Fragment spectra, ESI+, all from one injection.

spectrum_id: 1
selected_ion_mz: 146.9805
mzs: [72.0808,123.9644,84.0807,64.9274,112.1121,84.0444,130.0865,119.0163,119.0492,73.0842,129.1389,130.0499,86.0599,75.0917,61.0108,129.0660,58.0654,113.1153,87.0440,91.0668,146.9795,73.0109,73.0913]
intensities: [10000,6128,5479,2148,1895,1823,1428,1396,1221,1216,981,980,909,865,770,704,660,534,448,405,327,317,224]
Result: Reads as inorganic or metal-containing ion. This scan alone may not settle the call. RT 63 s.

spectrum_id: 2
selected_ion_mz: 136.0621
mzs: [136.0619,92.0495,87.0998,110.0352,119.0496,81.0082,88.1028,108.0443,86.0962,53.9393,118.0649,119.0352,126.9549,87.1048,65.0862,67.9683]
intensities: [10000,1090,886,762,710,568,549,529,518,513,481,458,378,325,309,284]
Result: Tentative composition C5H6N5+. RT 63 s.

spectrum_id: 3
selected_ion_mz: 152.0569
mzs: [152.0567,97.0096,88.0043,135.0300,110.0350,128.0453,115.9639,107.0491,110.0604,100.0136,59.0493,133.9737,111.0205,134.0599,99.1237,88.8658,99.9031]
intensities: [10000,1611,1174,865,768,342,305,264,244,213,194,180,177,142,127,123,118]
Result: Ion formula C5H6N5O+; adduct and structure open. RT 64 s.

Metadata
Organism or sample type: Mus musculus
Mass spectrometer: Q Exactive
Preparation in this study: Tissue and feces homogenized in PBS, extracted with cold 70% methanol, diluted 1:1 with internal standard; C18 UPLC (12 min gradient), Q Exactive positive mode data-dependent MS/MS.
Extract: 70% methanol
Material: ileum
Data set: BAAT knockout mouse metabolome
